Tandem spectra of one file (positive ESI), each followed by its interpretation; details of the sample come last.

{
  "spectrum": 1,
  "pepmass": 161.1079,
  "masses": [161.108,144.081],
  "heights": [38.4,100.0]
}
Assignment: Tentatively Tryptamine, NCCc1c[nH]c2ccccc12 (C10H12N2, [M+H]+). Confidence 0.68. Collision energy 20.
Assigned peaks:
144.081 = C10H10N+ loss of NH3
161.108 = precursor
Chance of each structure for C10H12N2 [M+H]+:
Tryptamine, NCCc1c[nH]c2ccccc12 68%
none of these 32%

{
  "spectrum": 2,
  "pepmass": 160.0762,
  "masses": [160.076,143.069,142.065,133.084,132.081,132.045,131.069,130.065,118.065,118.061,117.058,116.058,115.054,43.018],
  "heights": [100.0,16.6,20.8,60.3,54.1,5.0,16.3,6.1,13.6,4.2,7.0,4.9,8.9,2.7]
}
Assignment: Ion C10H10NO+, likely [M+H]+ of C10H9NO; structure open. Confidence 0.75. Collision energy 50.
Assigned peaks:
43.018 = C2H3O+
115.054 = C9H7+ loss of CH3NO
117.058 = C8H7N+•
118.065 = C8H8N+ loss of C2H2O
130.065 = C9H8N+ loss of CH2O
132.045 = C8H6NO+ loss of C2H4
132.081 = C9H10N+ loss of CO
142.065 = C10H8N+ loss of H2O
160.076 = precursor

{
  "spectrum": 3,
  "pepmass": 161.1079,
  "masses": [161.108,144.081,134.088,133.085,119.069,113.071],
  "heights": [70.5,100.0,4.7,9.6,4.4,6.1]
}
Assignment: Mass differences fit NH3 to 144.081. Low-mass fragments fit 144.081 C10H10N+. No formula scored well. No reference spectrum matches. Collision energy 20.

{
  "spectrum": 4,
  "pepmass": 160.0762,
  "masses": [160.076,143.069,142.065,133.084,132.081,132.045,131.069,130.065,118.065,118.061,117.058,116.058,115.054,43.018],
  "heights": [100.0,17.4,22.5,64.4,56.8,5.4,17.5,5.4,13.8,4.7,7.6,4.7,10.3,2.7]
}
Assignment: Ion C10H10NO+, likely [M+H]+ of C10H9NO; structure open. Confidence 0.75. Collision energy 50.
Assigned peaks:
43.018 = C2H3O+
115.054 = C9H7+ loss of CH3NO
117.058 = C8H7N+•
118.065 = C8H8N+ loss of C2H2O
130.065 = C9H8N+ loss of CH2O
132.045 = C8H6NO+ loss of C2H4
132.081 = C9H10N+ loss of CO
142.065 = C10H8N+ loss of H2O
160.076 = precursor

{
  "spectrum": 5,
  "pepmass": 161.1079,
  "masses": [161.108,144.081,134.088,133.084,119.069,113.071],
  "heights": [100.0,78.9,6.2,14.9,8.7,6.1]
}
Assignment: Ion C10H13N2+, likely [M+H]+ of C10H12N2; structure open. Confidence 0.79. Collision energy 20.
Assigned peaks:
144.081 = C10H10N+ loss of NH3
161.108 = precursor
Chance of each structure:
3-(2,5-dihydro-1H-pyrrol-3-yl)-1-methylpyridin-1-ium, C[n+]1cccc(C2=CCNC2)c1 as [M]+ 5%
4-(2,5-dihydro-1H-pyrrol-3-yl)-1-methylpyridin-1-ium, C[n+]1ccc(C2=CCNC2)cc1 as [M]+ 4%
N'-(2,6-dimethylphenyl)ethane-1,2-diimine, Cc1cccc(C)c1N=CC=N as [M+H]+ 3%
2-(3-methylphenyl)propane-1,3-diimine, Cc1cccc(C(C=N)C=N)c1 as [M+H]+ 3%
none of these 85%

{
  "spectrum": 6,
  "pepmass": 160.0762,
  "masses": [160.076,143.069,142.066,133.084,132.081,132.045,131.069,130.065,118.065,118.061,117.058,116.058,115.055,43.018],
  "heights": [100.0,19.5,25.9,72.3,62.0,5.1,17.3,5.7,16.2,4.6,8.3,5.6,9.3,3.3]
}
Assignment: Ion C10H10NO+, likely [M+H]+ of C10H9NO; structure open. Confidence 0.75. Collision energy 50.
Assigned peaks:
43.018 = C2H3O+
115.055 = C9H7+ loss of CH3NO
117.058 = C8H7N+•
118.065 = C8H8N+ loss of C2H2O
130.065 = C9H8N+ loss of CH2O
132.045 = C8H6NO+ loss of C2H4
132.081 = C9H10N+ loss of CO
142.066 = C10H8N+ loss of H2O
160.076 = precursor

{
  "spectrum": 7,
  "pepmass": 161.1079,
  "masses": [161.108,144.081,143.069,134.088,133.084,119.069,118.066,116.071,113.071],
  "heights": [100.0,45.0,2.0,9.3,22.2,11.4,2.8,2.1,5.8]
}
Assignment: Ion C10H13N2+, likely [M+H]+ of C10H12N2; structure open. Collision energy 20.

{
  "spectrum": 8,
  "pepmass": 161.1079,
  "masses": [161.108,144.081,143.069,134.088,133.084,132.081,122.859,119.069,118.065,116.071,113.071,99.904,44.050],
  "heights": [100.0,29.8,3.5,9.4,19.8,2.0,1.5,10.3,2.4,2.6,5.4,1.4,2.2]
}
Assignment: Ion C10H13N2+, likely [M+H]+ of C10H12N2; structure open. Collision energy 20.

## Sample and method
Source: Bacteroides uniformis
Instrument: Thermo Orbitrap Exploris 480
Study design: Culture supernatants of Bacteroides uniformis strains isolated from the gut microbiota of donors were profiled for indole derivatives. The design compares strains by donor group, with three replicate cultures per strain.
This injection: strain: strain H1; medium: tryptic soy broth; material: culture supernatant; chromatography: Reversed phase; CORTECS UPLC T3 (50 x 2.1mm, 1.6um); condition: MECFS
Title: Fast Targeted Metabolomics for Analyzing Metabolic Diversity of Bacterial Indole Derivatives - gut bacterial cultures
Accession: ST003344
